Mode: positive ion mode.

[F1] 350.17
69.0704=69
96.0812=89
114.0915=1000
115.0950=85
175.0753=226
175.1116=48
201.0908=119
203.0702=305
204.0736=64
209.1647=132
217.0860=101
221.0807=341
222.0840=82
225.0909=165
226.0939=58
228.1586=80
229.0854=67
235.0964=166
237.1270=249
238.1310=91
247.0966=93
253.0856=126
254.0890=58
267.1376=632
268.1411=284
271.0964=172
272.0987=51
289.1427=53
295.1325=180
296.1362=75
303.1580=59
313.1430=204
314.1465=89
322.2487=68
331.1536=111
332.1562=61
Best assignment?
By mass alone: 114.0915 C6H12NO+, 96.0812 C6H10N+, 69.0704 C5H9+. tR 2.0 min.

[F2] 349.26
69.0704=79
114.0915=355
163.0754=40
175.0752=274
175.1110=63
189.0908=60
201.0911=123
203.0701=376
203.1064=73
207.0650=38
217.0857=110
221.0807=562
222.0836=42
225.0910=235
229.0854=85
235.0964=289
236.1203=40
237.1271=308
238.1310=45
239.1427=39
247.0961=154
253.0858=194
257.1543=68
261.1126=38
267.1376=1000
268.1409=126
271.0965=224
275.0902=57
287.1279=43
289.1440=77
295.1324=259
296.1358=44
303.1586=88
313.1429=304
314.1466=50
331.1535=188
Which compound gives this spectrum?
By mass alone: 114.0915 C6H12NO+, 69.0704 C5H9+. tR 2.1 min.

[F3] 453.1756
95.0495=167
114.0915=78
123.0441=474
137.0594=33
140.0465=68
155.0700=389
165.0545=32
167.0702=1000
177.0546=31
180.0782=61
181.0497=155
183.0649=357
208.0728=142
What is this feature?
By mass alone: 123.0441 C7H7O2+, 114.0915 C6H12NO+, 95.0495 C6H7O+. tR 2.1 min.

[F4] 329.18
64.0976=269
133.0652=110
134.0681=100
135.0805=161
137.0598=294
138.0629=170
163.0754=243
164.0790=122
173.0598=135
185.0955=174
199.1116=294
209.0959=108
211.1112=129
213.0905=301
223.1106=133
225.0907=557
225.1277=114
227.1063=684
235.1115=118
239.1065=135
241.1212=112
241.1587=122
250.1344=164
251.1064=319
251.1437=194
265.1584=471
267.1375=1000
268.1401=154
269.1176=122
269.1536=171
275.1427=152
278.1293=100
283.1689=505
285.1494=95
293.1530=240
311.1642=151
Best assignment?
By mass alone: 135.0805 C9H11O+. tR 2.1 min.

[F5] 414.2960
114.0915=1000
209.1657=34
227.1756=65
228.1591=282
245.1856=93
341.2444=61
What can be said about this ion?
By mass alone: 114.0915 C6H12NO+. tR 2.2 min.

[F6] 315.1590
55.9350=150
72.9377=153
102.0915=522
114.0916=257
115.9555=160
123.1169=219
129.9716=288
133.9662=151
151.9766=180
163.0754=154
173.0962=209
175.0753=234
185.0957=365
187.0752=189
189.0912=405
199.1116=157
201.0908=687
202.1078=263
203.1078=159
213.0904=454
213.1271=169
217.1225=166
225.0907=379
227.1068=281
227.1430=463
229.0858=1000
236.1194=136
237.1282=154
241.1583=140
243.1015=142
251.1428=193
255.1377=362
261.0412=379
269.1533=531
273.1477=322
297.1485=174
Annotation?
By mass alone: 114.0916 C6H12NO+, 102.0915 C5H12NO+. tR 2.2 min.

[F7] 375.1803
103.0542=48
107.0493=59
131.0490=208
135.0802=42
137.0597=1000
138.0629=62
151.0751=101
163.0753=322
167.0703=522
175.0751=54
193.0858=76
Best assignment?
By mass alone: 107.0493 C7H7O+. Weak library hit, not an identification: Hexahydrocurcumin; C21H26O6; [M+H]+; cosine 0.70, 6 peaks. tR 2.2 min.

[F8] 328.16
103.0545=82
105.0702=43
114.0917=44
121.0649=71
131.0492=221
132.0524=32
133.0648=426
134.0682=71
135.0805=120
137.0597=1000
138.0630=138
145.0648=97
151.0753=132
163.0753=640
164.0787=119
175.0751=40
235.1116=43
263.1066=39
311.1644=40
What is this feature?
By mass alone: 121.0649 C8H9O+, 103.0545 C8H7+. tR 2.3 min.

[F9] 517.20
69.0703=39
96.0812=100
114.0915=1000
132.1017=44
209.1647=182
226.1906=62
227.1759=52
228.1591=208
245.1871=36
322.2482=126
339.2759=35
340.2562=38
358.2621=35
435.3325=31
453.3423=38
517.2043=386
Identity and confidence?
By mass alone: 114.0915 C6H12NO+, 96.0812 C6H10N+. tR 2.3 min.

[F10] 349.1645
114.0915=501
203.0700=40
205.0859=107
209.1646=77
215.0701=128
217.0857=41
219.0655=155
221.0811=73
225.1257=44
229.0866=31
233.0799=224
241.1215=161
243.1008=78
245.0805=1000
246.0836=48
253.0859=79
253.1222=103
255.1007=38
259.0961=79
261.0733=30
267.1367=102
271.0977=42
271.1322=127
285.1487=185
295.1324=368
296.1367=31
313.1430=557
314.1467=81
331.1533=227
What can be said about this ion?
By mass alone: 114.0915 C6H12NO+. tR 2.3 min.

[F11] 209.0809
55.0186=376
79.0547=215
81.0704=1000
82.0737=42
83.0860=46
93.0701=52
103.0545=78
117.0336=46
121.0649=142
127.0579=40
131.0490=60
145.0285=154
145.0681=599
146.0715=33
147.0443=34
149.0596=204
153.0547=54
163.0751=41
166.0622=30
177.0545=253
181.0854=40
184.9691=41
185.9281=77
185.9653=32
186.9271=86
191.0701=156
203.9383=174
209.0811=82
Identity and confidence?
By mass alone: 153.0547 C8H9O3+, 121.0649 C8H9O+, 103.0545 C8H7+, 93.0701 C7H9+, 81.0704 C6H9+, 79.0547 C6H7+, 55.0186 C3H3O+. tR 2.3 min.

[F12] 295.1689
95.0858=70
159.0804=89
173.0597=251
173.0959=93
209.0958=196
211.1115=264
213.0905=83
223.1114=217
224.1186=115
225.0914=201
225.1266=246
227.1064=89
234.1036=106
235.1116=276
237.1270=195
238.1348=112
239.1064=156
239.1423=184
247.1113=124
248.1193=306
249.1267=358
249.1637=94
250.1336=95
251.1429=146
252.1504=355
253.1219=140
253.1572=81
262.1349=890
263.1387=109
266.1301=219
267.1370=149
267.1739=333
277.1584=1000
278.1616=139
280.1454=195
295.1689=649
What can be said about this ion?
By mass alone: 95.0858 C7H11+. tR 2.4 min.

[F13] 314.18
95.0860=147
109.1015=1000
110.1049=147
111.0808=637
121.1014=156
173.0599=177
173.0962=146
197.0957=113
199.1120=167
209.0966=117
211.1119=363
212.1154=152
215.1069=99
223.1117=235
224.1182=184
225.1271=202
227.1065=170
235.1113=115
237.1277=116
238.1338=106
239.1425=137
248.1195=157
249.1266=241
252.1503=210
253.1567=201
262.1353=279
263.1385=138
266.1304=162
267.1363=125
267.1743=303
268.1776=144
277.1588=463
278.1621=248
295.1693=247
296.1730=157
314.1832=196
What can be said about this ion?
By mass alone: 111.0808 C7H11O+, 109.1015 C8H13+, 95.0860 C7H11+. tR 2.4 min.

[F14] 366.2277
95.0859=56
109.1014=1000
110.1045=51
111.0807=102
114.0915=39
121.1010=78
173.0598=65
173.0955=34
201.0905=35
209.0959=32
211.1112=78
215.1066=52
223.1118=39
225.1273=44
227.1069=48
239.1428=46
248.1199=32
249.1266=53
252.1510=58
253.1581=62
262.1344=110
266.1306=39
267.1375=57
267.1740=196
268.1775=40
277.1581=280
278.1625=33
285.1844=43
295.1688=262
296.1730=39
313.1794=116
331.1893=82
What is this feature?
By mass alone: 111.0807 C7H11O+, 109.1014 C8H13+, 95.0859 C7H11+. tR 2.4 min.

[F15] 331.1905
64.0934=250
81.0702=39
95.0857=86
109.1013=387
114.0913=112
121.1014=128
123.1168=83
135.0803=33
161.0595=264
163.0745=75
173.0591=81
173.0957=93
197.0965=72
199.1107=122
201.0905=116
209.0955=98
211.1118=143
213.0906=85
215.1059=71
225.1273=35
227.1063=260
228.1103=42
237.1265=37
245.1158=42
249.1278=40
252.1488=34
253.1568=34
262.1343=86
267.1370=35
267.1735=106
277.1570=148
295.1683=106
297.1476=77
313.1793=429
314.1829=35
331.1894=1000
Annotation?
By mass alone: 109.1013 C8H13+, 95.0857 C7H11+, 81.0702 C6H9+. tR 2.4 min.

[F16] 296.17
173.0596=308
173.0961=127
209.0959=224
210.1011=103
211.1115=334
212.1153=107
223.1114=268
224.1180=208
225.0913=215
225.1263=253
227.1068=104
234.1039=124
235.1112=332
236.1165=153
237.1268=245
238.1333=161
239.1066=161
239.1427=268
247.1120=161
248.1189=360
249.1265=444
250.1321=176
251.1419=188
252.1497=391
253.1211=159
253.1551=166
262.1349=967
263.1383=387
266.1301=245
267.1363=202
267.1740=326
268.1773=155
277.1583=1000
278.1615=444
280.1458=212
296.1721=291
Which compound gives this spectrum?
Unknown. tR 2.4 min.

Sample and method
Organism or sample type: Euphorbiaceae
Mass spectrometer: Q-Exactive Plus
Preparation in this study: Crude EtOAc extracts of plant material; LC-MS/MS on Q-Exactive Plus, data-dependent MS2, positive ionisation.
Extract: ethyl acetate
Method: Q-Exactive Plus, ddMS2, positive mode
Material: plant crude extract
Setting: New Caledonia
Title: New Caledonian Euphorbiaceae part2
